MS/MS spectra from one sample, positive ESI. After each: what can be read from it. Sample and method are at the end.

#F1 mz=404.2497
87.0442 | 999 = C4H7O2+
89.0598 | 142 = C4H9O2+
131.0703 | 138 = C6H11O3+
113.0598 | 117 = C6H9O2+
175.0968 | 100 = C8H15O4+
133.0860 | 92 = C6H13O3+
351.2028 | 54
323.1158 | 51
351.1073 | 49
369.1168 | 45
95.0492 | 41 = C6H7O+
Annotation: Best ion formula, uncertain: C16H38NO10+. This ion alone may not settle the call. (p = 0.81). Observed at 3.4 min.

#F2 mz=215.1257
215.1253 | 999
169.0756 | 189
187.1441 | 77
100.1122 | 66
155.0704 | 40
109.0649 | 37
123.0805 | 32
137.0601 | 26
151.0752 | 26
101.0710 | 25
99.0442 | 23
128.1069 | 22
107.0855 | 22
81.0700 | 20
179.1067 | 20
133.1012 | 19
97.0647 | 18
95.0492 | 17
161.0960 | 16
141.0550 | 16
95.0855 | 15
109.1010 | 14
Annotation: The ion is C9H20NaO4+. This ion alone may not settle the call. Observed at 3.4 min.

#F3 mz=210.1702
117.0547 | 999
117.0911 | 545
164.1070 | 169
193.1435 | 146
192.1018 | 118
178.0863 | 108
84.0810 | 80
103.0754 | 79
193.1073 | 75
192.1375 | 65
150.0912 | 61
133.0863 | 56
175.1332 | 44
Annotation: Likely formula C9H20O4 ([M+NH4]+, ion C9H24NO4+). Observed at 3.4 min.

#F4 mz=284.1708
117.0546 | 999 = C5H9O3+
267.1439 | 171 = C11H23O7+
89.0597 | 170 = C4H9O2+
133.0858 | 159 = C6H13O3+
161.0808 | 54
Annotation: [M+NH4]+ of C11H22O7; best candidate, uncertain: COC(=O)COCCOCCOCCOCCO. Likely class: Carboxylic acids and derivatives. (p = 0.69). Observed at 3.4 min.
Chance of each structure for C11H22O7 [M+NH4]+: COC(=O)COCCOCCOCCOCCO: 0.69; not listed: 0.31

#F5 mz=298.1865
149.1174 | 999 = C7H17O3+
117.0911 | 253 = C6H13O2+
135.1016 | 234 = C6H15O3+
117.0547 | 194 = C5H9O3+
131.1068 | 129 = C7H15O2+
87.0443 | 90 = C4H7O2+
103.0392 | 74 = C4H7O3+
280.1185 | 69
89.0598 | 69 = C4H9O2+
267.1444 | 58 = C11H23O7+
281.1115 | 42
280.1555 | 41
Annotation: Likely formula C12H24O7 ([M+NH4]+, ion C12H28NO7+). (p = 0.89). Observed at 3.4 min.

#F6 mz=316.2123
116.0529 | 999
102.0914 | 610 = C5H12NO+
189.0642 | 308
316.2151 | 194 = C16H30NO5+ (precursor)
160.0251 | 169 = C5H6NO5+
88.0217 | 156
123.1169 | 151 = C9H15+
281.1026 | 73
174.0409 | 57
299.1117 | 53
188.0563 | 52 = C7H10NO5+
235.0966 | 43
89.0599 | 43 = C4H9O2+
253.1082 | 42
81.0702 | 41 = C6H9+
Annotation: Likely formula C16H29NO5 ([M+H]+, ion C16H30NO5+). A better scan would help confirm this. (p = 0.82). Observed at 3.4 min.

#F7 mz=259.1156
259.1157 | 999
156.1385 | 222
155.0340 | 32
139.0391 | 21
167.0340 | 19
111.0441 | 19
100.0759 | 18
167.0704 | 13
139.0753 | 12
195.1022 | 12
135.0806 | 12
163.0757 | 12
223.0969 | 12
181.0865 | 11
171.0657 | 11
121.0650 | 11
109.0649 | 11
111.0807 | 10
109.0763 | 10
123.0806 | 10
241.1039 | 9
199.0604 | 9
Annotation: Best ion formula, uncertain: C10H20NaO6+. This ion alone may not settle the call. Observed at 3.4 min.

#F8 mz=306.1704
306.1710 | 999 = C17H24NO4+ (precursor)
274.1440 | 278 = C16H20NO3+
288.1596 | 166 = C17H22NO3+
96.0793 | 100
256.1335 | 96 = C16H18NO2+
228.1383 | 90 = C15H18NO+
260.1647 | 47 = C16H22NO2+
228.1033 | 30
205.0856 | 19 = C12H13O3+
173.0596 | 18 = C11H9O2+
143.0855 | 14 = C11H11+
288.1260 | 12
Annotation: Likely formula C17H23NO4 ([M+H]+, ion C17H24NO4+). (p = 0.88). Observed at 3.5 min.

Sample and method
Source given for the study: environmental samples
Acquired on: Q Exactive
Preparation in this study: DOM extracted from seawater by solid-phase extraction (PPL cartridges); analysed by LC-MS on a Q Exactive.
This injection: setting: coral reef; method: Q Exactive LC-MS; material: coral reef seawater dissolved organic matter; extract: solid-phase extraction (PPL)
Title: DOM - Curacao Coral Reef
